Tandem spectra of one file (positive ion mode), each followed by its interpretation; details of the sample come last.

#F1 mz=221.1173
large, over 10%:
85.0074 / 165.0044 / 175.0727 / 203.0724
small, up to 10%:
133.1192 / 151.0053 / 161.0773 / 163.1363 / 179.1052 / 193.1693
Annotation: Ion formula C13H17O3+; adduct and structure open. This scan alone may not settle the call. Some main peaks are unassigned, so the spectrum may be mixed. Observed at 712 s.

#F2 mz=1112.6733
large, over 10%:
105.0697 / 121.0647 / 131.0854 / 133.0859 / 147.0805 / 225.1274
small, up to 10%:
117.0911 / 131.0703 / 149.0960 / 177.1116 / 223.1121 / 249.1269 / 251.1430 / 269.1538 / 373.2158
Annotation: Best ion formula, uncertain: C58H98NO19+. Observed at 723 s.
Assigned peaks: 105.0697: C8H9+; 121.0647: C8H9O+; 131.0854: C10H11+; 133.0859: C6H13O3+; 147.0805: C10H11O+; 149.0960: C10H13O+; 177.1116: C8H17O4+; 225.1274: C16H17O+; 251.1430: C18H19O+; 269.1538: C18H21O2+; 373.2158: C26H29O2+

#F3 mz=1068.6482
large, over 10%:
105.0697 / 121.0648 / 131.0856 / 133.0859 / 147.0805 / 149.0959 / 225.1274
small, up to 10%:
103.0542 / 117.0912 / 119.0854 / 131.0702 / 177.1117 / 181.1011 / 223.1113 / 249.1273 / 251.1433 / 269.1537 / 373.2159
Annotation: Small ions: 149.0959 C10H13O+, 133.0859 C6H13O3+, 131.0856 C10H11+, 121.0648 C8H9O+, 105.0697 C8H9+. Observed at 724 s.

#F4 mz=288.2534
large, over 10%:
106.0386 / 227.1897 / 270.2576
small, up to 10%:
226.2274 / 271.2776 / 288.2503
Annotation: Best ion formula, uncertain: C16H34NO3+. Some main peaks are unassigned, so the spectrum may be mixed. Observed at 728 s.

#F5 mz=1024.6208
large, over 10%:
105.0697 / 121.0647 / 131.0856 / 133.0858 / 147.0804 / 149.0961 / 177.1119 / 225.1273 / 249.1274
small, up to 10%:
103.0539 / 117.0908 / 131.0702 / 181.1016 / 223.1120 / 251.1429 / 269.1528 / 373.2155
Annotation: Small ions: 149.0961 C10H13O+, 133.0858 C6H13O3+, 131.0856 C10H11+, 121.0647 C8H9O+, 105.0697 C8H9+. Observed at 729 s.

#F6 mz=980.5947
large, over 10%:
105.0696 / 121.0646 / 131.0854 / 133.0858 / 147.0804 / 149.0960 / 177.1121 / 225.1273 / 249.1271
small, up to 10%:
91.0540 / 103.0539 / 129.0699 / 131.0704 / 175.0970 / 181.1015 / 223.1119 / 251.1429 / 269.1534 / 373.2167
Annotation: Small ions: 149.0960 C10H13O+, 133.0858 C6H13O3+, 131.0854 C10H11+, 121.0646 C8H9O+, 105.0696 C8H9+. Observed at 730 s.

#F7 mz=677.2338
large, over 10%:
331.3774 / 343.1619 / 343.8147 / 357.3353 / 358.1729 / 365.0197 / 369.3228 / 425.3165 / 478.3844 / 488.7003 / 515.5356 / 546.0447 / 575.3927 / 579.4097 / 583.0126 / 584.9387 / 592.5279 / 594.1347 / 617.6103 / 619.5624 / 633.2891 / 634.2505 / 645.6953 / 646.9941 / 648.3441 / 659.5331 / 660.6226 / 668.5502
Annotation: Best ion formula, uncertain: C35H37N2O12+. Another ion of the same compound would help confirm this. Some main peaks are unassigned, so the spectrum may be mixed. Observed at 736 s.

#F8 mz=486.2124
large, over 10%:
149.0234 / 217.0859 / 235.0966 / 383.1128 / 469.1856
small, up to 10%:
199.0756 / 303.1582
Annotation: Ion C26H32NO8+, likely [M+NH4]+ of C26H28O8; structure open. Observed at 738 s.
Candidates for C26H28O8 [M+NH4]+, with the chance of each: CC1(C)COC(=O)c2ccc(cc2)C(=O)OCC(C)(C)COC(=O)c2ccc(cc2)C(=O)OC1: 0.23; CC1(C)COC(=O)c2cccc(c2)C(=O)OCC(C)(C)COC(=O)c2cccc(c2)C(=O)OC1: 0.20; CC1(C)COC(=O)c2ccccc2C(=O)OCC(C)(C)COC(=O)c2ccccc2C(=O)OC1: 0.17; O=C1OCCCCCOC(=O)c2ccc(cc2)C(=O)OCCCCCOC(=O)c2ccc1cc2: 0.04; other: 0.36
Assigned peaks: 149.0234: C8H5O3+; 199.0756: C13H11O2+; 217.0859: C13H13O3+; 235.0966: C13H15O4+; 303.1582: C18H23O4+; 383.1128: C21H19O7+; 469.1856: C26H29O8+ (loss of NH3)

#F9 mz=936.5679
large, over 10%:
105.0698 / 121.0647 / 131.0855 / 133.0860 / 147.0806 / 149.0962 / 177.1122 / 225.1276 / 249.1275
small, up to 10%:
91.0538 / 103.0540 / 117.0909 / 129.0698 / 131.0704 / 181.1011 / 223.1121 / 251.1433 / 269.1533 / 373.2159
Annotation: Small ions: 149.0962 C10H13O+, 133.0860 C6H13O3+, 131.0855 C10H11+, 121.0647 C8H9O+, 105.0698 C8H9+. Observed at 739 s.

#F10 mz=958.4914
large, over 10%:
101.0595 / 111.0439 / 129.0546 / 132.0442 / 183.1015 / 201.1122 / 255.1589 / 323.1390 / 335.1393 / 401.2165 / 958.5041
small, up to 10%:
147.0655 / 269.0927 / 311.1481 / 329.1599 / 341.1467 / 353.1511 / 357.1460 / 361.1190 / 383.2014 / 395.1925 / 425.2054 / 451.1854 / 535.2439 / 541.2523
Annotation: Small ions: 129.0546 C6H9O3+, 111.0439 C6H7O2+, 101.0595 C5H9O2+. Observed at 742 s.

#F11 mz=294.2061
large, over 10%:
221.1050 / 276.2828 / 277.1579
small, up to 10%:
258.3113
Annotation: Best ion formula, uncertain: C17H28NO3+. Some main peaks are unassigned, so the spectrum may be mixed. Observed at 746 s.

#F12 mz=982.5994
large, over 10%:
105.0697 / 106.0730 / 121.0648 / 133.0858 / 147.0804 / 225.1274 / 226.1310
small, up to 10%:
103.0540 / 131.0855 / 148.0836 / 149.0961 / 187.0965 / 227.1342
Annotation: Small ions: 149.0961 C10H13O+, 133.0858 C6H13O3+, 131.0855 C10H11+, 121.0648 C8H9O+, 105.0697 C8H9+. Observed at 752 s.

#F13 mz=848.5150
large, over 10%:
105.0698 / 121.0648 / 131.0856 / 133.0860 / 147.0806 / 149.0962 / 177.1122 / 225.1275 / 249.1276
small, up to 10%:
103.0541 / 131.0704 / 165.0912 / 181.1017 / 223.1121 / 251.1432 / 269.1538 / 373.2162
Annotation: Best ion formula, uncertain: C46H74NO13+. Observed at 756 s.
Assigned peaks: 105.0698: C8H9+; 121.0648: C8H9O+; 131.0856: C10H11+; 147.0806: C10H11O+; 149.0962: C10H13O+; 181.1017: C14H13+; 223.1121: C16H15O+; 225.1275: C16H17O+; 249.1276: C18H17O+; 251.1432: C18H19O+; 269.1538: C18H21O2+; 373.2162: C26H29O2+

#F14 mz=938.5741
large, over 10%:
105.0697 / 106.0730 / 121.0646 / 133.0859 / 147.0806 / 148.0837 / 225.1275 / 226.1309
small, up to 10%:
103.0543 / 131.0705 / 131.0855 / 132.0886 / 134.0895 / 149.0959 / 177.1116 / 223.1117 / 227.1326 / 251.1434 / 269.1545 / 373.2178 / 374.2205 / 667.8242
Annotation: Small ions: 149.0959 C10H13O+, 133.0859 C6H13O3+, 131.0855 C10H11+, 121.0646 C8H9O+, 105.0697 C8H9+. Observed at 757 s.

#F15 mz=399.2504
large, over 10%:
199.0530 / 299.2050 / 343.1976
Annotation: Ion formula C18H40O7P+; adduct and structure open. This scan alone may not settle the call. Observed at 761 s.

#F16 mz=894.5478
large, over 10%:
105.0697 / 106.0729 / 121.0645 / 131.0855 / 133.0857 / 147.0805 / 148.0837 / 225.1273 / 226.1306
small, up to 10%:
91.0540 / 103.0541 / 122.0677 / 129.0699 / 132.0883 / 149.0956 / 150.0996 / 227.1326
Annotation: Small ions: 133.0857 C6H13O3+, 131.0855 C10H11+, 121.0645 C8H9O+, 105.0697 C8H9+, 103.0541 C8H7+. Observed at 761 s.

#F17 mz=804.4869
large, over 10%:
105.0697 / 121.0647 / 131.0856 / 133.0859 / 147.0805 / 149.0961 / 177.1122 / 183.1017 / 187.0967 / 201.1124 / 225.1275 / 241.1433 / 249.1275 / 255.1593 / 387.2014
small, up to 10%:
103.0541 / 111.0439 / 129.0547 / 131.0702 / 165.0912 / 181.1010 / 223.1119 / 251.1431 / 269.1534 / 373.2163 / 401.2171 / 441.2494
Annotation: Small ions: 149.0961 C10H13O+, 133.0859 C6H13O3+, 131.0856 C10H11+, 129.0547 C6H9O3+, 121.0647 C8H9O+, 111.0439 C6H7O2+, 105.0697 C8H9+. Observed at 768 s.

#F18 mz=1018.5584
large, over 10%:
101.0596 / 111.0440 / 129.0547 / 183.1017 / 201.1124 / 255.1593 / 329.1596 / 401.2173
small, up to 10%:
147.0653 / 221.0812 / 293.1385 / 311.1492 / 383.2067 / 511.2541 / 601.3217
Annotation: Ion C50H84NO20+, likely [M+NH4]+ of C50H80O20; structure open. Observed at 773 s.
Candidates for C50H80O20 [M+NH4]+, with the chance of each: O=C1CCCCC(=O)OCCCCOC(=O)CCCCC(=O)OCCCCOC(=O)CCCCC(=O)OCCCCOC(=O)CCCCC(=O)OCCCCOC(=O)CCCCC(=O)OCCCCO1: 0.17; other: 0.83
Assigned peaks: 101.0596: C5H9O2+; 111.0440: C6H7O2+; 129.0547: C6H9O3+; 147.0653: C6H11O4+; 183.1017: C10H15O3+; 201.1124: C10H17O4+; 255.1593: C14H23O4+; 311.1492: C16H23O6+; 329.1596: C16H25O7+; 383.2067: C20H31O7+; 401.2173: C20H33O8+

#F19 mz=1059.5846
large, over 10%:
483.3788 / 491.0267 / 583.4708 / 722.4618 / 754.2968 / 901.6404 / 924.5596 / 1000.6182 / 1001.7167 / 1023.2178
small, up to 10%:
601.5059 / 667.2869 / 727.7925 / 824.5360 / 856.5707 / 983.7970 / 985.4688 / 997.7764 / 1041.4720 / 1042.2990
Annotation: Best ion formula, uncertain: C52H87N2O20+. Another ion of the same compound would help confirm this. Some main peaks are unassigned, so the spectrum may be mixed. Observed at 776 s.

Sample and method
Organism: Homo sapiens
MS platform: LTQ Orbitrap Velos
Preparation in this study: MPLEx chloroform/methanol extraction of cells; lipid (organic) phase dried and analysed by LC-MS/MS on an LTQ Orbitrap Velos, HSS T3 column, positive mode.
Sample metadata: material: primary lung fibroblasts; method: lipidomics LC-MS/MS, positive mode, HSS T3, LTQ Orbitrap Velos; treatment: mock infection (no virus); time: 48 h
Dataset: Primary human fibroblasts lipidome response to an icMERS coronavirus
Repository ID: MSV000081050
